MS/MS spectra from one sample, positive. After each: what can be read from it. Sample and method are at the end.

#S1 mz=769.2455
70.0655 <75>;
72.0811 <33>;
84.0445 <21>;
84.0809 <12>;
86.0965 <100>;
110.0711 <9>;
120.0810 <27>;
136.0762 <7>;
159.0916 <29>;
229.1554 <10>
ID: By mass alone: 159.0916 C10H11N2+, 136.0762 C8H10NO+, 110.0711 C5H8N3+, 86.0965 C5H12N+, 84.0809 C5H10N+, 84.0445 C4H6NO+, 72.0811 C4H10N+, 70.0655 C4H8N+. Often a marker: 159.0916 (tryptophan immonium), 86.0965 (leucine or isoleucine immonium), 84.0445 (glutamate or glutamine fragment); isomers are possible. No formula scored well. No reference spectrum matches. It comes off at 212 s.

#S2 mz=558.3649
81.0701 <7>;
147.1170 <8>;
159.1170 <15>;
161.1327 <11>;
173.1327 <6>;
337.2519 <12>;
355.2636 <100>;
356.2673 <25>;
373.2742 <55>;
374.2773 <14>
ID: Likely formula C29H48O9 ([M+NH4]+, ion C29H52NO9+). Some main peaks are unassigned, so the spectrum may be mixed. It comes off at 223 s.

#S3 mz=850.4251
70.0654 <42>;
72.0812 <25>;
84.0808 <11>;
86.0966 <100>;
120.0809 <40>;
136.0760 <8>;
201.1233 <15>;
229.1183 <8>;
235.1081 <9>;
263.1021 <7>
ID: By mass alone: 136.0760 C8H10NO+, 86.0966 C5H12N+, 84.0808 C5H10N+, 72.0812 C4H10N+, 70.0654 C4H8N+. Often a marker: 86.0966 (leucine or isoleucine immonium), 70.0654 (proline immonium); isomers are possible. No formula scored well. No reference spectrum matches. It comes off at 190 s.

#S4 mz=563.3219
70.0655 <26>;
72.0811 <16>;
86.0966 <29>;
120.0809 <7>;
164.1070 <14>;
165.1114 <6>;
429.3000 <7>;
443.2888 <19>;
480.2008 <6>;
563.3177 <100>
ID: By mass alone: 86.0966 C5H12N+, 72.0811 C4H10N+, 70.0655 C4H8N+. Often a marker: 86.0966 (leucine or isoleucine immonium), 70.0655 (proline immonium); isomers are possible. No formula scored well. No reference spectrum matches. It comes off at 224 s.

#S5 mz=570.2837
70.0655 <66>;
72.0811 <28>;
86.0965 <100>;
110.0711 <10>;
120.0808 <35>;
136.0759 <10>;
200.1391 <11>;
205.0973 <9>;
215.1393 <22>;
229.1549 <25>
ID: By mass alone: 136.0759 C8H10NO+, 110.0711 C5H8N3+, 86.0965 C5H12N+, 72.0811 C4H10N+, 70.0655 C4H8N+. Often a marker: 86.0965 (leucine or isoleucine immonium), 70.0655 (proline immonium); isomers are possible. No formula scored well. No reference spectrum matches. It comes off at 180 s.

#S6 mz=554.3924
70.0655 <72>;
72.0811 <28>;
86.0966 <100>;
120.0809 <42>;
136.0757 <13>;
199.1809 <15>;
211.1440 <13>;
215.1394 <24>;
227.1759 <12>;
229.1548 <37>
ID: Likely formula C28H51N5O6 ([M+H]+, ion C28H52N5O6+). It comes off at 184 s.
Assigned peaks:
- 70.0655 = C4H8N+
- 72.0811 = C4H10N+
- 86.0966 = C5H12N+
- 136.0757 = C8H10NO+
- 199.1809 = C11H23N2O+
- 211.1440 = C11H19N2O2+
- 215.1394 = C10H19N2O3+
- 227.1759 = C12H23N2O2+
- 229.1548 = C11H21N2O3+

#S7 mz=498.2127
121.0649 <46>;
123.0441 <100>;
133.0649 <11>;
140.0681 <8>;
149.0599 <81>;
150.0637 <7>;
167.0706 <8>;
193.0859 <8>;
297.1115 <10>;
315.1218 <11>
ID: Best ion formula, uncertain: C27H32NO8+. It comes off at 217 s.
Assigned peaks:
- 121.0649 = C8H9O+
- 123.0441 = C7H7O2+
- 133.0649 = C9H9O+
- 149.0599 = C9H9O2+
- 167.0706 = C9H11O3+
- 193.0859 = C11H13O3+
- 297.1115 = C18H17O4+
- 315.1218 = C18H19O5+

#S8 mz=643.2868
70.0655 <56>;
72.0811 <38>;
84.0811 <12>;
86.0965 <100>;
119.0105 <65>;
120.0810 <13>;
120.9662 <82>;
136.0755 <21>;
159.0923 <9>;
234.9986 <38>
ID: By mass alone: 86.0965 C5H12N+, 84.0811 C5H10N+, 72.0811 C4H10N+, 70.0655 C4H8N+. Often a marker: 86.0965 (leucine or isoleucine immonium), 70.0655 (proline immonium); isomers are possible. No formula scored well. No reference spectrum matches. It comes off at 212 s.

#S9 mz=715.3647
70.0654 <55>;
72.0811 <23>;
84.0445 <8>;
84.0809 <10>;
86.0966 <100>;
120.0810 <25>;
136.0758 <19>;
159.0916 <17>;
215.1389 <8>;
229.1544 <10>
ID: By mass alone: 159.0916 C10H11N2+, 86.0966 C5H12N+, 84.0809 C5H10N+, 84.0445 C4H6NO+, 72.0811 C4H10N+, 70.0654 C4H8N+. Often a marker: 159.0916 (tryptophan immonium), 86.0966 (leucine or isoleucine immonium), 70.0654 (proline immonium); isomers are possible. No formula scored well. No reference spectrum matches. It comes off at 195 s.

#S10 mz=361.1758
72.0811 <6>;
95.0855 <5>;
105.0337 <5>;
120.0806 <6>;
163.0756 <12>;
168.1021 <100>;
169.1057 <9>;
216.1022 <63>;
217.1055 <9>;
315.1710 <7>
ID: Likely formula C19H24N2O5 ([M+H]+, ion C19H25N2O5+). Likely class: Carboxylic acids and derivatives. It comes off at 203 s.
Assigned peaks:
- 72.0811 = C4H10N+
- 95.0855 = C7H11+
- 105.0337 = C7H5O+
- 163.0756 = C10H11O2+
- 168.1021 = C9H14NO2+
- 216.1022 = C13H14NO2+
- 315.1710 = C18H23N2O3+ (CH2O2 lost)

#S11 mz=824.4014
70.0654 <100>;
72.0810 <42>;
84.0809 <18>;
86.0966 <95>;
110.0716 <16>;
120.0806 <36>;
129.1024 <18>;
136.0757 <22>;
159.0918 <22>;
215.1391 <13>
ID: By mass alone: 159.0918 C10H11N2+, 86.0966 C5H12N+, 84.0809 C5H10N+, 72.0810 C4H10N+, 70.0654 C4H8N+. Often a marker: 159.0918 (tryptophan immonium), 86.0966 (leucine or isoleucine immonium), 84.0809 (lysine or pipecolate immonium); isomers are possible. No formula scored well. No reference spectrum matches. It comes off at 195 s.

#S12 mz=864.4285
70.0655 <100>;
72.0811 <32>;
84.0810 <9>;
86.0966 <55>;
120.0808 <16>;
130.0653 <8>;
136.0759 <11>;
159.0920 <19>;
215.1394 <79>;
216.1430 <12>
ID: By mass alone: 159.0920 C10H11N2+, 136.0759 C8H10NO+, 130.0653 C9H8N+, 86.0966 C5H12N+, 84.0810 C5H10N+, 72.0811 C4H10N+, 70.0655 C4H8N+. Often a marker: 159.0920 (tryptophan immonium), 86.0966 (leucine or isoleucine immonium), 70.0655 (proline immonium); isomers are possible. No formula scored well. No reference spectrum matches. It comes off at 189 s.

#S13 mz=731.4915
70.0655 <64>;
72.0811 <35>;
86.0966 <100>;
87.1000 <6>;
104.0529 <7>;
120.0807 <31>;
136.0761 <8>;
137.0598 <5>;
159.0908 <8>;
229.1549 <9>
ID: By mass alone: 136.0761 C8H10NO+, 86.0966 C5H12N+, 72.0811 C4H10N+, 70.0655 C4H8N+. Often a marker: 86.0966 (leucine or isoleucine immonium), 70.0655 (proline immonium); isomers are possible. No formula scored well. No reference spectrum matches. It comes off at 214 s.

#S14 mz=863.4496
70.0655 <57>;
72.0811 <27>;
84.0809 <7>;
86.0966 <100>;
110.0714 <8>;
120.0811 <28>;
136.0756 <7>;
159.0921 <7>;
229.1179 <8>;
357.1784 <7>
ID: By mass alone: 159.0921 C10H11N2+, 86.0966 C5H12N+, 84.0809 C5H10N+, 72.0811 C4H10N+, 70.0655 C4H8N+. Often a marker: 86.0966 (leucine or isoleucine immonium), 70.0655 (proline immonium); isomers are possible. No formula scored well. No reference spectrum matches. It comes off at 202 s.

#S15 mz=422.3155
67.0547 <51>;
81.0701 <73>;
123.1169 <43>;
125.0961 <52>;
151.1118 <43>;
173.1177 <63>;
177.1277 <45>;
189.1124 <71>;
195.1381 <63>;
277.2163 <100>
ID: By mass alone: 173.1177 C9H17O3+, 123.1169 C9H15+, 81.0701 C6H9+, 67.0547 C5H7+. No formula scored well. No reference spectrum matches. It comes off at 225 s.

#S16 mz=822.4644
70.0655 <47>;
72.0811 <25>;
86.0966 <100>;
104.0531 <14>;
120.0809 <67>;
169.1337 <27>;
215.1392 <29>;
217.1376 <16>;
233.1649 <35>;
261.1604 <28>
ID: Best ion formula, uncertain: C41H69NNaO14+. This ion alone may not settle the call. It comes off at 206 s.
Assigned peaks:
- 70.0655 = C4H8N+
- 72.0811 = C4H10N+
- 86.0966 = C5H12N+

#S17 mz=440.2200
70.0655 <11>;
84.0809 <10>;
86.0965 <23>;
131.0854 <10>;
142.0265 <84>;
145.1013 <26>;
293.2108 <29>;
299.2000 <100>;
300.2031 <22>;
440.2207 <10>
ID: Losses from the precursor: C2H8NO4P to 299.2000. By mass alone: 145.1013 C11H13+, 131.0854 C10H11+, 86.0965 C5H12N+, 84.0809 C5H10N+, 70.0655 C4H8N+. Often a marker: 86.0965 (leucine or isoleucine immonium); isomers are possible. No formula scored well. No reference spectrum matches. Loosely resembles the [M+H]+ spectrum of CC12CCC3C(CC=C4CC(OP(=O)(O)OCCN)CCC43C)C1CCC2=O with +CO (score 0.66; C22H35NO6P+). It comes off at 208 s.

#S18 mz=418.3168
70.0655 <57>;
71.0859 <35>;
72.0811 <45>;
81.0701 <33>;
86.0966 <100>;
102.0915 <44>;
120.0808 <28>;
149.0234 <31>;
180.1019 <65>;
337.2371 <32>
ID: Formula candidates: C22H44NO6+, score 0.78. Assuming C22H44NO6+: fragments: 337.2371 C20H33O4+, 180.1019 C10H14NO2+, 149.0234 C8H5O3+, 81.0701 C6H9+, 71.0859 C5H11+. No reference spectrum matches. It comes off at 204 s.

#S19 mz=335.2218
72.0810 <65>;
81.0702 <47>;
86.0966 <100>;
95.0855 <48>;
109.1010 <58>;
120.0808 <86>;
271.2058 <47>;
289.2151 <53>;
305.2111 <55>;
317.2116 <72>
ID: Losses from the precursor: H2O to 317.2116, CH2O to 305.2111, CH2O2 + H2O to 271.2058. By mass alone: 109.1010 C8H13+, 95.0855 C7H11+, 86.0966 C5H12N+, 81.0702 C6H9+, 72.0810 C4H10N+. Often a marker: 86.0966 (leucine or isoleucine immonium); isomers are possible. No formula scored well. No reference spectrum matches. It comes off at 201 s.

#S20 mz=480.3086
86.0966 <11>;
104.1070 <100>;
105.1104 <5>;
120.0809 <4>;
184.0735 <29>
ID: Tentatively the lipid LPC 15:1 (C23H46NO7P, [M+H]+). It comes off at 220 s.
Assigned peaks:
- 86.0966 = C5H12N+
- 104.1070 = C5H14NO+
- 184.0735 = C5H15NO4P+

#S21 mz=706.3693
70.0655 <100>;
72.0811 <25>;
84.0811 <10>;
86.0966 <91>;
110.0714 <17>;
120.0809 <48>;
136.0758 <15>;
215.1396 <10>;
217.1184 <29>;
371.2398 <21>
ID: By mass alone: 86.0966 C5H12N+, 84.0811 C5H10N+, 72.0811 C4H10N+, 70.0655 C4H8N+. Often a marker: 86.0966 (leucine or isoleucine immonium), 70.0655 (proline immonium); isomers are possible. No formula scored well. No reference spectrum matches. It comes off at 183 s.

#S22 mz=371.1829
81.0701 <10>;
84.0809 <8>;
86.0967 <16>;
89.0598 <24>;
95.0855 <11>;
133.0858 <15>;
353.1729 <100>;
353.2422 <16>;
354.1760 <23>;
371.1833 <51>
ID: Losses from the precursor: H2O to 353.1729. By mass alone: 95.0855 C7H11+, 89.0598 C4H9O2+, 86.0967 C5H12N+, 84.0809 C5H10N+, 81.0701 C6H9+. Often a marker: 89.0598 (polyethylene glycol unit), 86.0967 (leucine or isoleucine immonium); isomers are possible. Formula candidates: C17H27N2O7+, score 0.14. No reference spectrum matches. It comes off at 206 s.

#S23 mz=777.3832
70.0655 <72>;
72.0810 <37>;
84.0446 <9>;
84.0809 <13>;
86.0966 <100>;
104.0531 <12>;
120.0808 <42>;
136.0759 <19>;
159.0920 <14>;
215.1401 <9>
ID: By mass alone: 159.0920 C10H11N2+, 136.0759 C8H10NO+, 86.0966 C5H12N+, 84.0809 C5H10N+, 84.0446 C4H6NO+, 72.0810 C4H10N+, 70.0655 C4H8N+. Often a marker: 136.0759 (tyrosine immonium), 86.0966 (leucine or isoleucine immonium), 70.0655 (proline immonium); isomers are possible. No formula scored well. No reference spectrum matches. It comes off at 183 s.

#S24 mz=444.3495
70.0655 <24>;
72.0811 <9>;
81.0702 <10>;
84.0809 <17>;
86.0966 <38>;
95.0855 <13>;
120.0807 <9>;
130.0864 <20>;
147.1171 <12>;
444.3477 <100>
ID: Best ion formula, uncertain: C28H46NO3+. It comes off at 205 s.
Assigned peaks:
- 70.0655 = C4H8N+
- 72.0811 = C4H10N+
- 81.0702 = C6H9+
- 84.0809 = C5H10N+
- 86.0966 = C5H12N+
- 95.0855 = C7H11+
- 130.0864 = C6H12NO2+
- 147.1171 = C11H15+
- 444.3477 = C28H46NO3+ precursor

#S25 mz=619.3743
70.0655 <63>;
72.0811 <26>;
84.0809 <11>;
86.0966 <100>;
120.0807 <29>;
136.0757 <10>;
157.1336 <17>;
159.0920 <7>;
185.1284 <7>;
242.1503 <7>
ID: By mass alone: 159.0920 C10H11N2+, 86.0966 C5H12N+, 84.0809 C5H10N+, 72.0811 C4H10N+, 70.0655 C4H8N+. Often a marker: 86.0966 (leucine or isoleucine immonium), 70.0655 (proline immonium); isomers are possible. No formula scored well. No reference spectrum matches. It comes off at 183 s.

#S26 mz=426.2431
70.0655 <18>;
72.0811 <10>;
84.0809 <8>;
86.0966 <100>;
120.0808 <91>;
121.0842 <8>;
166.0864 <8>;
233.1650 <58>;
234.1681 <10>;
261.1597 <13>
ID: By mass alone: 86.0966 C5H12N+, 84.0809 C5H10N+, 72.0811 C4H10N+, 70.0655 C4H8N+. Often a marker: 86.0966 (leucine or isoleucine immonium), 70.0655 (proline immonium); isomers are possible. No formula scored well. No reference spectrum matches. It comes off at 181 s.

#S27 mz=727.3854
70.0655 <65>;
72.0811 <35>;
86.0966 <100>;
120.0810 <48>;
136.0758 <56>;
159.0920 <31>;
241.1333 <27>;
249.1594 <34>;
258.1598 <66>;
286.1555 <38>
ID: By mass alone: 159.0920 C10H11N2+, 136.0758 C8H10NO+, 86.0966 C5H12N+, 72.0811 C4H10N+, 70.0655 C4H8N+. Often a marker: 159.0920 (tryptophan immonium), 136.0758 (tyrosine immonium), 86.0966 (leucine or isoleucine immonium); isomers are possible. No formula scored well. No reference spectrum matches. It comes off at 214 s.

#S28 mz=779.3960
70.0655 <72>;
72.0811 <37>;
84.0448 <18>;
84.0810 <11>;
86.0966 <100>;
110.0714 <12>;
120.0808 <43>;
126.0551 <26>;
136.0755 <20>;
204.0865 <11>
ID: By mass alone: 126.0551 C6H8NO2+, 86.0966 C5H12N+, 84.0810 C5H10N+, 84.0448 C4H6NO+, 72.0811 C4H10N+, 70.0655 C4H8N+. Often a marker: 86.0966 (leucine or isoleucine immonium), 84.0448 (glutamate or glutamine fragment), 70.0655 (proline immonium); isomers are possible. No formula scored well. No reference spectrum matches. It comes off at 187 s.

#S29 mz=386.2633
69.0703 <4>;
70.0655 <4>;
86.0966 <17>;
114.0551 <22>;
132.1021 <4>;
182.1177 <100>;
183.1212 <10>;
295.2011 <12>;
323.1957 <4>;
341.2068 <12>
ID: Losses from the precursor: C2H7N to 341.2068, C3H9NO2 to 295.2011. By mass alone: 114.0551 C5H8NO2+, 86.0966 C5H12N+. Often a marker: 86.0966 (leucine or isoleucine immonium); isomers are possible. No formula scored well. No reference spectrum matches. It comes off at 210 s.

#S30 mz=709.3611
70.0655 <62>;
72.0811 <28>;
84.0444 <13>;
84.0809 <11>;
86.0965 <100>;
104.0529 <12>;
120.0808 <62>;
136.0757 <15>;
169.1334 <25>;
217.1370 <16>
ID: By mass alone: 86.0965 C5H12N+, 84.0809 C5H10N+, 84.0444 C4H6NO+, 72.0811 C4H10N+, 70.0655 C4H8N+. Often a marker: 86.0965 (leucine or isoleucine immonium), 70.0655 (proline immonium); isomers are possible. No formula scored well. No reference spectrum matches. It comes off at 185 s.

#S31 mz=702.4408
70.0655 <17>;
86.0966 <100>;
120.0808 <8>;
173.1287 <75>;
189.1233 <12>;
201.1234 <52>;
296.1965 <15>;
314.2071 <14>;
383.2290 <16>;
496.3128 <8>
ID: By mass alone: 86.0966 C5H12N+, 70.0655 C4H8N+. Often a marker: 86.0966 (leucine or isoleucine immonium), 70.0655 (proline immonium); isomers are possible. No formula scored well. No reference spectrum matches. It comes off at 202 s.

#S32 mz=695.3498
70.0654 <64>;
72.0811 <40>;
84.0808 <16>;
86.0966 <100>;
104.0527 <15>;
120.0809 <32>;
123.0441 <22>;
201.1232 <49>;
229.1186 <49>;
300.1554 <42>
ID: By mass alone: 86.0966 C5H12N+, 84.0808 C5H10N+, 72.0811 C4H10N+, 70.0654 C4H8N+. Often a marker: 86.0966 (leucine or isoleucine immonium), 84.0808 (lysine or pipecolate immonium), 70.0654 (proline immonium); isomers are possible. No formula scored well. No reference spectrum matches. It comes off at 187 s.

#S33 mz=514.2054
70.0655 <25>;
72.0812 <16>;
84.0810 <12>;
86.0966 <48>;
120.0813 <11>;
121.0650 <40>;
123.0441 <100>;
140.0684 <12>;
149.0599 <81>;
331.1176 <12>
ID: By mass alone: 121.0650 C8H9O+, 86.0966 C5H12N+, 84.0810 C5H10N+, 72.0812 C4H10N+, 70.0655 C4H8N+. Often a marker: 86.0966 (leucine or isoleucine immonium), 70.0655 (proline immonium); isomers are possible. No formula scored well. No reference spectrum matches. It comes off at 198 s.

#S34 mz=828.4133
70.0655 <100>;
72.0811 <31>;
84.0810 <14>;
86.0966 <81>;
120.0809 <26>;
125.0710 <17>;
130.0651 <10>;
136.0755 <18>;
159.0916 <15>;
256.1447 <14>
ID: By mass alone: 159.0916 C10H11N2+, 130.0651 C9H8N+, 86.0966 C5H12N+, 84.0810 C5H10N+, 72.0811 C4H10N+, 70.0655 C4H8N+. Often a marker: 159.0916 (tryptophan immonium), 86.0966 (leucine or isoleucine immonium), 70.0655 (proline immonium); isomers are possible. No formula scored well. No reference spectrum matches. It comes off at 190 s.

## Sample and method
Source: Mus musculus
Mass spectrometer: Q Exactive
Preparation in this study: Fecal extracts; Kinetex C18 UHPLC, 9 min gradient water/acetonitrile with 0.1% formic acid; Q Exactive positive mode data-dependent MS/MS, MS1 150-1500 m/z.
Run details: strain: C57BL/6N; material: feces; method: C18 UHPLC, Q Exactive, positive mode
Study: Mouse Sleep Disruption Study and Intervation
Tags: Sleep Disruption
Repository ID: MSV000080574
